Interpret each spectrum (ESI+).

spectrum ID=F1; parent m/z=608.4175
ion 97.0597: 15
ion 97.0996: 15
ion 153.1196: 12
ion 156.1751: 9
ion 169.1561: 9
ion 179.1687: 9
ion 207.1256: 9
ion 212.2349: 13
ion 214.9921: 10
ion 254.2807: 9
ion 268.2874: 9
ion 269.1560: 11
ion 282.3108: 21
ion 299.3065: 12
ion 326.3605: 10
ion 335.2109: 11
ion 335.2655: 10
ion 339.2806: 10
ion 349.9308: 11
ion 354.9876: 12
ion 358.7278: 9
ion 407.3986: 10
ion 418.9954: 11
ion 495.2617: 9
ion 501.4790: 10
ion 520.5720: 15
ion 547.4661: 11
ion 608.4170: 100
Ion formula probably C38H55N3NaO2+. Another ion of the same compound would help confirm this. Eluted at 710 s.

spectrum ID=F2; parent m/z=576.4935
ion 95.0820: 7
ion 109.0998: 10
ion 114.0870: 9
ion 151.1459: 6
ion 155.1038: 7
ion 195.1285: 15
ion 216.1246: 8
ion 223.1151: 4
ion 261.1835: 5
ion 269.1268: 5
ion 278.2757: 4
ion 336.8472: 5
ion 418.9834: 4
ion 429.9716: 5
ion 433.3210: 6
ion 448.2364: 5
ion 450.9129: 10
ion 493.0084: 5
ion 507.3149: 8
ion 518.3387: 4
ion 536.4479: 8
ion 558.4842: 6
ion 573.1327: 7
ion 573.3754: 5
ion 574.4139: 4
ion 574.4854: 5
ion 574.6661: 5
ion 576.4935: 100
Composition C34H67NNaO4+; not identified further. Another ion of the same compound would help confirm this. Eluted at 713 s.

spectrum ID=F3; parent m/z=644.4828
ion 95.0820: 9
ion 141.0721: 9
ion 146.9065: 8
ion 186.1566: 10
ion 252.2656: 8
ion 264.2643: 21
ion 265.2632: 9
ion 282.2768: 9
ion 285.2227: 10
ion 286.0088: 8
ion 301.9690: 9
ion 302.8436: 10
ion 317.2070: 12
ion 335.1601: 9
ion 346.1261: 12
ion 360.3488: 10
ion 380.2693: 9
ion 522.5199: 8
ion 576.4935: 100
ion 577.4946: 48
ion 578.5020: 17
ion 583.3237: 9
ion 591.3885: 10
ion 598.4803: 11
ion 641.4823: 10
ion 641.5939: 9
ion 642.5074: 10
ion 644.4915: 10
No confident formula. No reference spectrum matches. Eluted at 713 s.

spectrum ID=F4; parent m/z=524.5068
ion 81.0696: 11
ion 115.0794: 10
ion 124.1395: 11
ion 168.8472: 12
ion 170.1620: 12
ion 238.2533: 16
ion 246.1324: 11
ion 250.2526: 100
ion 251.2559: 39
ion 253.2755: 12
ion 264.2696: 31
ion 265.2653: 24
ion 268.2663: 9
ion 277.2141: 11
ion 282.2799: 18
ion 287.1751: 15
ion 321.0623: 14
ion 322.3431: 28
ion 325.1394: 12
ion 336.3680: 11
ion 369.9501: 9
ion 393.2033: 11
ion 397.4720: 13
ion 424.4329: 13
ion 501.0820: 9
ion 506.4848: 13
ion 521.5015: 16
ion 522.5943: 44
Ion formula probably C33H66NO3+. This scan alone may not settle the call. Much of the strong signal is not assigned to this ion. Eluted at 716 s.

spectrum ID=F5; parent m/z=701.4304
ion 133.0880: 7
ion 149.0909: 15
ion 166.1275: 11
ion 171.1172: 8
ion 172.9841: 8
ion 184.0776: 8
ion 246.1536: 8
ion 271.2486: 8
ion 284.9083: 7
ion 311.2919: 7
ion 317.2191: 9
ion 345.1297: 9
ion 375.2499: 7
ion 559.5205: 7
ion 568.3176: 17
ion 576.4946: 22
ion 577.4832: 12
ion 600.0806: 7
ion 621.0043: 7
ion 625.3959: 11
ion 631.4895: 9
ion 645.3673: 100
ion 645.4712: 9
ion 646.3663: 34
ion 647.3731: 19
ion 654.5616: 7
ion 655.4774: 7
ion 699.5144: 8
Precursor loses C4H8 to 645.3673. Fragments with one fitting formula: 171.1172 C13H15+, 149.0909 C5H13N2O3+. No confident formula. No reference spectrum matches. Eluted at 718 s.

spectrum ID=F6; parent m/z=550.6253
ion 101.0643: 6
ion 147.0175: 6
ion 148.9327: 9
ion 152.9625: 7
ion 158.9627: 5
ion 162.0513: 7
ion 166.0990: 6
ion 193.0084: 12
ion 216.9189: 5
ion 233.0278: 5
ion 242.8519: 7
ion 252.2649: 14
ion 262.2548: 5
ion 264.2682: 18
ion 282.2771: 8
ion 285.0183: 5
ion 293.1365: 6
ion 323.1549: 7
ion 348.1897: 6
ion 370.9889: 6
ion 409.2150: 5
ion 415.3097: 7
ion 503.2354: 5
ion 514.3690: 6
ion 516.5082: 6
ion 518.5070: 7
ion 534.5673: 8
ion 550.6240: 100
Ion formula probably C38H80N+. This scan alone may not settle the call. Eluted at 732 s.

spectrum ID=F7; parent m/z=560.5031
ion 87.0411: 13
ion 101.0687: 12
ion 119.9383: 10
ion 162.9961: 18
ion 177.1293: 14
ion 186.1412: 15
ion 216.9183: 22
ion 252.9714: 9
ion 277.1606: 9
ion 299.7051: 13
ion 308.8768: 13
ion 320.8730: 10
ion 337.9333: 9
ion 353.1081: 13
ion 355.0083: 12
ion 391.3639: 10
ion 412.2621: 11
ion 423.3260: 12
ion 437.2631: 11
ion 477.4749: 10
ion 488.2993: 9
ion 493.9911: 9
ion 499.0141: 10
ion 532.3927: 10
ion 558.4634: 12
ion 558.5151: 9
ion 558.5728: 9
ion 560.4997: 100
Composition C34H67NNaO3+; not identified further. Another ion of the same compound would help confirm this. Eluted at 752 s.

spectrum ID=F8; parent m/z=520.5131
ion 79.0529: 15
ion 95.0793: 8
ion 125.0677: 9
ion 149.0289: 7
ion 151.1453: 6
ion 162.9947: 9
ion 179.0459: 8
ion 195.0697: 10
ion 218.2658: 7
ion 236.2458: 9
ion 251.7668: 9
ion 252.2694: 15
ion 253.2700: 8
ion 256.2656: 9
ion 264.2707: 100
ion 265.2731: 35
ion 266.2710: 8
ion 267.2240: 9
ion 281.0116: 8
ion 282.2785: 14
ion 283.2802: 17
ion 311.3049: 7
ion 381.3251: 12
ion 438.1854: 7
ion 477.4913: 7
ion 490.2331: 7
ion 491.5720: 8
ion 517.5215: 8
Composition C34H66NO2+; not identified further. This scan alone may not settle the call. Eluted at 755 s.

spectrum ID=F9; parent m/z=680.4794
ion 211.9870: 14
ion 216.9212: 26
ion 252.0931: 14
ion 269.2455: 14
ion 301.2178: 16
ion 328.3223: 16
ion 341.0282: 17
ion 341.3069: 41
ion 383.3319: 14 [C27H43O+]
ion 439.2042: 42 [C26H32O4P+]
ion 495.2679: 65 [C30H40O4P+ (loss of C12H27N)]
ion 495.3263: 18
ion 496.2695: 44
ion 496.3192: 20
ion 524.4918: 14
ion 551.3260: 82 [C34H48O4P+ (loss of C8H19N)]
ion 552.3312: 16
ion 556.4451: 22
ion 560.5035: 14
ion 561.5134: 17
ion 607.3869: 100 [C38H56O4P+ (loss of C4H11N)]
ion 607.4774: 16
ion 608.3992: 43
ion 609.3915: 18
ion 663.4558: 34 [C42H64O4P+ (loss of NH3)]
ion 664.4628: 22
ion 665.4566: 19
ion 677.4175: 18
Ion formula probably C42H67NO4P+. Eluted at 771 s.

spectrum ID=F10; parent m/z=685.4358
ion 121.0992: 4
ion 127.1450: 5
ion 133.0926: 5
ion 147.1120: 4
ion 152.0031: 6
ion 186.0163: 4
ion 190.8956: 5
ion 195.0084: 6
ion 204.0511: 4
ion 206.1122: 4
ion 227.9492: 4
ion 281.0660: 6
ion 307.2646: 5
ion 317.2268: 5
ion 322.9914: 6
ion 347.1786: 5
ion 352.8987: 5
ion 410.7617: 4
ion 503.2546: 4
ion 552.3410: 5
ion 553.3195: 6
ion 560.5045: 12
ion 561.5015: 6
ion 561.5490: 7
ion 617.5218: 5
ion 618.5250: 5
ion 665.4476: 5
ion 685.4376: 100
Composition C42H63NaO4P+; not identified further. Another ion of the same compound would help confirm this. Eluted at 772 s.

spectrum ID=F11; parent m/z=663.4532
ion 99.1095: 5
ion 169.0170: 5
ion 175.1407: 5
ion 186.1272: 5
ion 229.1359: 6
ion 229.1570: 6 [C16H21O+]
ion 293.8826: 6
ion 383.1430: 9
ion 383.6814: 5
ion 414.1725: 5
ion 437.1831: 6 [C26H30O4P+]
ion 439.1996: 40 [C26H32O4P+]
ion 440.2085: 6
ion 495.2672: 100 [C30H40O4P+ (loss of C12H24)]
ion 496.2682: 37
ion 497.2708: 8
ion 551.3276: 84 [C34H48O4P+ (loss of C8H16)]
ion 552.3394: 43
ion 553.3414: 7
ion 606.9758: 5
ion 607.3890: 42 [C38H56O4P+ (loss of C4H8)]
ion 608.3964: 21
ion 609.3904: 12
ion 609.5245: 6
ion 660.5204: 12
ion 661.4493: 5
ion 661.5308: 15
ion 663.4604: 19
[M+H]+ of C42H63O4P, probably Tris(2,4-di-tert-butylphenyl)phosphate, CC(C)(C)c1ccc(OP(=O)(Oc2ccc(C(C)(C)C)cc2C(C)(C)C)Oc2ccc(C(C)(C)C)cc2C(C)(C)C)c(C(C)(C)C)c1. Eluted at 776 s.
Possible structures for C42H63O4P [M+H]+ (probability): Tris(2,4-di-tert-butylphenyl)phosphate, CC(C)(C)c1ccc(OP(=O)(Oc2ccc(C(C)(C)C)cc2C(C)(C)C)Oc2ccc(C(C)(C)C)cc2C(C)(C)C)c(C(C)(C)C)c1 0.77; something else 0.23

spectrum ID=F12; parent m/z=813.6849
ion 120.9635: 6
ion 124.9968: 5 [C4HN2O3+]
ion 138.0547: 5 [C7H8NO2+]
ion 145.8702: 5
ion 148.9863: 7
ion 184.0723: 100 [C5H15NO4P+]
ion 185.0730: 8
ion 185.1278: 5 [C9H17N2O2+]
ion 186.0757: 5
ion 207.9989: 21 [C5H7NO6P+]
ion 208.9728: 5
ion 210.0028: 5
ion 218.8663: 5
ion 218.9574: 5
ion 226.9573: 6
ion 229.1480: 5
ion 261.1585: 5
ion 270.9798: 6
ion 308.3174: 8
ion 383.3467: 5
ion 406.8463: 5
ion 464.3473: 6 [C24H51NO5P+]
ion 470.7508: 5
ion 537.2277: 5
ion 575.4923: 5
ion 629.5593: 9 [C38H78O4P+ (loss of C9H16N2O2)]
ion 631.5578: 10
ion 811.5327: 5
Likely the lipid SM 42:2;O2 (C47H93N2O6P, [M+H]+). Eluted at 797 s.

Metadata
Species named by the depositors: Homo sapiens
MS platform: maXis
Preparation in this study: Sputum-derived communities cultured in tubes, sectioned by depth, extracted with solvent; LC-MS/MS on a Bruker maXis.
Treatment: untreated
Material: sputum culture section
Data set: 3D WinCF Tubes
Tags: cystic fibrosis
Accession: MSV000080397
